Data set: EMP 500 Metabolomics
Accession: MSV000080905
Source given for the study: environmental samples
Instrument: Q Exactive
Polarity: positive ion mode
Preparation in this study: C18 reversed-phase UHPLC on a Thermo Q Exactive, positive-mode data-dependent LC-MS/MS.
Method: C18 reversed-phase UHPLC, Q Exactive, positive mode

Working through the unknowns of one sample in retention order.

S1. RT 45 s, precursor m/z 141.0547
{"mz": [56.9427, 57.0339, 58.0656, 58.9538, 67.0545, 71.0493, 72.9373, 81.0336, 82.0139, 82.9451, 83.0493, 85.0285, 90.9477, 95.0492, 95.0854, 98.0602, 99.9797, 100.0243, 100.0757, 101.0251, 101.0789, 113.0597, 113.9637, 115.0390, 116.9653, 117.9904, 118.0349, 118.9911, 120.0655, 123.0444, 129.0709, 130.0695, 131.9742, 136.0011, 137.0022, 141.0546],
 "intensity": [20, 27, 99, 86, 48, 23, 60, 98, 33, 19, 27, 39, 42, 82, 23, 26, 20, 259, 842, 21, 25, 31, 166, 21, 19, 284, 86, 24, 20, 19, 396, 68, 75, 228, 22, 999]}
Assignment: Neutral losses: C2H4O2 to 81.0336. Tentative composition C7H9O3+. Some main peaks are unassigned, so the spectrum may be mixed.

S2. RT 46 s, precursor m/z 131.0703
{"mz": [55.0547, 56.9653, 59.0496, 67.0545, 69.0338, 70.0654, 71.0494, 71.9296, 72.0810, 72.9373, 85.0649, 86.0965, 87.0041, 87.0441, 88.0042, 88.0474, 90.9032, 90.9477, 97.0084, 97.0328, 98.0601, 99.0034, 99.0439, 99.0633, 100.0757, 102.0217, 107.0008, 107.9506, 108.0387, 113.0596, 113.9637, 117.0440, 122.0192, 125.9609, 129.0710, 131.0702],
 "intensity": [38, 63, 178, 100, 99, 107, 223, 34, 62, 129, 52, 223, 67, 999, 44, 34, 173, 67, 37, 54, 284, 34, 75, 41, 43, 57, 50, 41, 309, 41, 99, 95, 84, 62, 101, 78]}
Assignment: Neutral losses: C2H4O2 to 71.0494, CH2O2 + H2O to 67.0545. Small ions: 87.0441 C4H7O2+, 71.0494 C4H7O+, 70.0654 C4H8N+, 67.0545 C5H7+, 59.0496 C3H7O+.

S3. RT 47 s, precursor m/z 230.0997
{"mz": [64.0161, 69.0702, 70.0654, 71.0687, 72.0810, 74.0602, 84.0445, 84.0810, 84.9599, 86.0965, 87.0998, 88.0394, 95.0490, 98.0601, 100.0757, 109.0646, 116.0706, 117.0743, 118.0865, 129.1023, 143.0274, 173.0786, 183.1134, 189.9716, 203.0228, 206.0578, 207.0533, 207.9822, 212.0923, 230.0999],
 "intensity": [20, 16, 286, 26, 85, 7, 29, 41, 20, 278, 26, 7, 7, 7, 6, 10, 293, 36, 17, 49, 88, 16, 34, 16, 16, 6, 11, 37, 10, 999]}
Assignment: Tentative composition C8H17NNaO5+. This ion alone may not settle the call.

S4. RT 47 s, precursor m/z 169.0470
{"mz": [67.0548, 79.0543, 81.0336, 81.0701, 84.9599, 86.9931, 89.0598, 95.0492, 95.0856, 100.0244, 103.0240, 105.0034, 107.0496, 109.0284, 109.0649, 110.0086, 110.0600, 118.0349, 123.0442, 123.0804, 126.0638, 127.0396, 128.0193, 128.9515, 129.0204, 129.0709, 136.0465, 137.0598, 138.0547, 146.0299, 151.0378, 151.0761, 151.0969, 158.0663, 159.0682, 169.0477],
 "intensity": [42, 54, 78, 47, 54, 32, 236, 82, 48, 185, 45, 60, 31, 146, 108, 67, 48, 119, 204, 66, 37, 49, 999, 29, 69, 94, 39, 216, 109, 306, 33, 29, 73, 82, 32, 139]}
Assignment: The ion is C6H10NaO4+. This ion alone may not settle the call. Some main peaks are unassigned, so the spectrum may be mixed.

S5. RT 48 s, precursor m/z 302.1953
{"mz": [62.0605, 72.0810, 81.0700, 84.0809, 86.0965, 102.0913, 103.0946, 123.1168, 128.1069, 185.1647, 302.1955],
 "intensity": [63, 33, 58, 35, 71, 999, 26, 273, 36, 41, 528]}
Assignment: [M+H]+ of C15H27NO5; best candidate, uncertain: CC1(C)CC(OC(=O)CCC(=O)O)CC(C)(C)N1CCO.
Ranked candidates for C15H27NO5 [M+H]+: CC1(C)CC(OC(=O)CCC(=O)O)CC(C)(C)N1CCO 0.65 | CC1(C)CC(O)CC(C)(C)N1CCOC(=O)CCC(=O)O 0.05 | CCON1C(C)(C)CC(OC(=O)CCC(=O)O)CC1(C)C 0.04 | CC(O)N1C(C)(C)CC(OC(=O)CCC(=O)O)CC1(C)C 0.03 | something else 0.23

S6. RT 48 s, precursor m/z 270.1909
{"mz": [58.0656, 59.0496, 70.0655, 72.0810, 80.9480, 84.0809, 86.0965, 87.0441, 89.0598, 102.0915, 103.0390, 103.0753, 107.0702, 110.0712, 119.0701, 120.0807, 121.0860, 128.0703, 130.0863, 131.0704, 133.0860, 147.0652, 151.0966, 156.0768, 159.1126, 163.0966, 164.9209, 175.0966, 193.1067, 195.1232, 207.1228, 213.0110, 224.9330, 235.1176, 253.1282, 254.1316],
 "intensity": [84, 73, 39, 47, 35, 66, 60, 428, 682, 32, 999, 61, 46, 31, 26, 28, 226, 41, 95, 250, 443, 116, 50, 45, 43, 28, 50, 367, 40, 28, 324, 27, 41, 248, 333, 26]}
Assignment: Fragments: 133.0860 C6H13O3+, 103.0390 C4H7O3+, 89.0598 C4H9O2+. Ion C11H28NO6+, likely [M+NH4]+ of C11H24O6; structure open.

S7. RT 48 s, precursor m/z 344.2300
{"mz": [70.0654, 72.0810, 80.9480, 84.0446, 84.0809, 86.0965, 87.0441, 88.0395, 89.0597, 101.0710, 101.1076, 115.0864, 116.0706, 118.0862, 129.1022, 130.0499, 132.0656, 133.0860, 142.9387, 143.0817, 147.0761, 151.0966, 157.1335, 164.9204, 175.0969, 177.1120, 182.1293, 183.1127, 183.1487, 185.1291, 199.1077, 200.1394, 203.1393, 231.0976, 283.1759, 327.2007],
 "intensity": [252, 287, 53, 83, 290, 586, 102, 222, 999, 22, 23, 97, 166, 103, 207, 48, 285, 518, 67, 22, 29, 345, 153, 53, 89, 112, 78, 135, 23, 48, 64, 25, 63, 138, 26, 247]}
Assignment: Fragment formulas: 327.2007 C14H31O8+, 177.1120 C8H17O4+, 151.0966 C6H15O4+, 133.0860 C6H13O3+, 89.0597 C4H9O2+, 87.0441 C4H7O2+. Tentative composition C14H34NO8+.

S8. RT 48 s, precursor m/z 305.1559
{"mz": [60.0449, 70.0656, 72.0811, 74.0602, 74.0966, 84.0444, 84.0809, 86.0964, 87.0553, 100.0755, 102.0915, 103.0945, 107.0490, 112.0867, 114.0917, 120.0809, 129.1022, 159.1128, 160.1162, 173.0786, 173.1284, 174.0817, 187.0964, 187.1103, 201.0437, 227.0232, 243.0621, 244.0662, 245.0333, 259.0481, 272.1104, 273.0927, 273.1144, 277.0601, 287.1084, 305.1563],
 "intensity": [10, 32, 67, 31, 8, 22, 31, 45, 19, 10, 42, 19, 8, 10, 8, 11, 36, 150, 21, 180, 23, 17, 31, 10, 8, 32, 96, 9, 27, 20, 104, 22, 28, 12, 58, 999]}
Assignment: Small ions: 102.0915 C5H12NO+, 86.0964 C5H12N+, 74.0602 C3H8NO+, 72.0811 C4H10N+, 70.0656 C4H8N+. Commonly read as 86.0964 (leucine or isoleucine immonium), 70.0656 (proline immonium), though other structures fit.

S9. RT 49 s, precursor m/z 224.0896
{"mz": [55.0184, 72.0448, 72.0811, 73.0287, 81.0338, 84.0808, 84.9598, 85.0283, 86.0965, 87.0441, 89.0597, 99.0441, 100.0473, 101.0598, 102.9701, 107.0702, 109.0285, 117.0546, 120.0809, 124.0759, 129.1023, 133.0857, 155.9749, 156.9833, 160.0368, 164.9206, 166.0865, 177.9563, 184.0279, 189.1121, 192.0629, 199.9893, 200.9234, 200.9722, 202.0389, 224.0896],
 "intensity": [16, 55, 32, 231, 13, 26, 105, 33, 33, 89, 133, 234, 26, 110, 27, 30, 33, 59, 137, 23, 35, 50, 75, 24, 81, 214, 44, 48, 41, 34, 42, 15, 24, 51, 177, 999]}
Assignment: Neutral losses: CH4O to 192.0629. Tentative composition C9H15NNaO4+. This ion alone may not settle the call.

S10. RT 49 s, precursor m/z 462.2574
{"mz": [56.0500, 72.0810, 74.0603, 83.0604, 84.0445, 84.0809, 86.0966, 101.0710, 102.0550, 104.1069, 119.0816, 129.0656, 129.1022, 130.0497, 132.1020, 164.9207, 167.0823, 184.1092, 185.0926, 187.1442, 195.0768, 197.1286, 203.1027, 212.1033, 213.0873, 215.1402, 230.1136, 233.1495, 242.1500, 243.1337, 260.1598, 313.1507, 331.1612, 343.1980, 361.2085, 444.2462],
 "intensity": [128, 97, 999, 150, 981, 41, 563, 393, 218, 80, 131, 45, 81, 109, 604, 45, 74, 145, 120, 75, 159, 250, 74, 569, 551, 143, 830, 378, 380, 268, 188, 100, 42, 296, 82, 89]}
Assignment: Small ions: 132.1020 C6H14NO2+, 101.0710 C4H9N2O+, 86.0966 C5H12N+, 84.0445 C4H6NO+, 74.0603 C3H8NO+. Commonly read as 86.0966 (leucine or isoleucine immonium), 84.0445 (glutamate or glutamine fragment), though other structures fit. Candidate ion formulas, none certain: C22H37N3NaO6+ (100% of fragment height).

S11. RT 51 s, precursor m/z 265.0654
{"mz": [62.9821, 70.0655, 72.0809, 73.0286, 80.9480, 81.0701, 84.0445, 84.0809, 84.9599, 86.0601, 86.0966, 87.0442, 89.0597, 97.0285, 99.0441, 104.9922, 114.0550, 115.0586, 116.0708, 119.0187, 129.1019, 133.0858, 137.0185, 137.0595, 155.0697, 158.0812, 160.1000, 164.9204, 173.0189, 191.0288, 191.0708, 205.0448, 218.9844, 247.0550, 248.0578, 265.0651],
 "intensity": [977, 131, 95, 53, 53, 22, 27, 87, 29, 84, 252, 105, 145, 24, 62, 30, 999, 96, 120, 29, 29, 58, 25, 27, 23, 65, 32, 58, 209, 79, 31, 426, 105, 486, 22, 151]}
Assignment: Neutral losses: H2O to 247.0550, C2H4O2 to 205.0448. Small ions: 114.0550 C5H8NO2+, 87.0442 C4H7O2+, 86.0601 C4H8NO+, 84.0809 C5H10N+, 70.0655 C4H8N+.

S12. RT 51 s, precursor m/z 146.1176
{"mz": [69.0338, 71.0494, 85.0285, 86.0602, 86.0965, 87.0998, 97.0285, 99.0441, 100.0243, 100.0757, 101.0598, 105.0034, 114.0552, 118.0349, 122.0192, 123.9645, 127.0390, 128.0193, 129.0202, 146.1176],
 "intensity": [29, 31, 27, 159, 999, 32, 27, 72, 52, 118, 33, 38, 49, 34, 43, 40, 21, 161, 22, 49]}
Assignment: Neutral losses: C2H6O to 100.0757, C2H4O2 to 86.0965. The ion is C7H16NO2+. A better scan would help confirm this.

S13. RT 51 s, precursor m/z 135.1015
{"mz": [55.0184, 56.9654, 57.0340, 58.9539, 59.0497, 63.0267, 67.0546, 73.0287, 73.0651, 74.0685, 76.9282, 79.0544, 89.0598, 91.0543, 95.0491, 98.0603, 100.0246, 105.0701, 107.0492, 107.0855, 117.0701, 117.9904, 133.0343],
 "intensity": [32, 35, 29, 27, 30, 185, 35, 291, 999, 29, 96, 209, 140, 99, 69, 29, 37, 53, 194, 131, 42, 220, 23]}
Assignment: Neutral losses: C2H6O to 89.0598. [M+H]+ of C6H14O3; best candidate, uncertain: 2-(2-Ethoxyethoxy)ethanol, CCOCCOCCO. A better scan would help confirm this.
Ranked candidates for C6H14O3 [M+H]+: 2-(2-Ethoxyethoxy)ethanol, CCOCCOCCO 0.56 | something else 0.44

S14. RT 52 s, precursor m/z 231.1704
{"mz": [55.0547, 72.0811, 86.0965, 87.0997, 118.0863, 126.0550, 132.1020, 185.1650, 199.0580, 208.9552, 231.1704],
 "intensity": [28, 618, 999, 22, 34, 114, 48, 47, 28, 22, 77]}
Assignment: Tentatively ValylIsoleucine, CCC(C)C(NC(=O)C(N)C(C)C)C(=O)O or a related isomer (C11H22N2O3, [M+H]+). Likely class: Carboxylic acids and derivatives.

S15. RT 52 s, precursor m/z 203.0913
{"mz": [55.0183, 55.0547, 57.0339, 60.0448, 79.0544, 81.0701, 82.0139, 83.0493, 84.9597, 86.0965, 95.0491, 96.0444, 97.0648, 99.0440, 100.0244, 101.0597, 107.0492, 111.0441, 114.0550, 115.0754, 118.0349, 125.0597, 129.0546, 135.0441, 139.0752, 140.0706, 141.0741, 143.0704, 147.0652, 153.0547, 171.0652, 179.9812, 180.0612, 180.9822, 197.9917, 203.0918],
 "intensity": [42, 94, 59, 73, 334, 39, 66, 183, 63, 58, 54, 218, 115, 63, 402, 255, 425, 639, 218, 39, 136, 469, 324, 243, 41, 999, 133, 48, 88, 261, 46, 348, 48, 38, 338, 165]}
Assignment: Fragments: 125.0597 C7H9O2+, 111.0441 C6H7O2+, 107.0492 C7H7O+. Tentative composition C9H15O5+.
Ranked candidates for C9H14O5 [M+H]+: COC1CC2OC(=O)CC2C(CO)O1 0.33 | COC1CC2CC(=O)OC2C(CO)O1 0.05 | something else 0.62

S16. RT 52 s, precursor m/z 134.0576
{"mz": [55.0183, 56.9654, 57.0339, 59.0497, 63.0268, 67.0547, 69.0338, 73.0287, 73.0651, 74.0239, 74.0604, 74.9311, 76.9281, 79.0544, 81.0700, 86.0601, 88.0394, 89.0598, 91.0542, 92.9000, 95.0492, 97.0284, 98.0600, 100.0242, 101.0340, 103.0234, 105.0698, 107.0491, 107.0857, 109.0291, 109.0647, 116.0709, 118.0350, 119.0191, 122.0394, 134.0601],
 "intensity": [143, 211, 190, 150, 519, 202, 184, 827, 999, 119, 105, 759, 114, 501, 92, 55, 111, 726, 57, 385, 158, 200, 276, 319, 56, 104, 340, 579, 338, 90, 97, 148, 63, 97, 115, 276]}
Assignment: The ion is C6H9NNaO+. This ion alone may not settle the call. Some main peaks are unassigned, so the spectrum may be mixed.
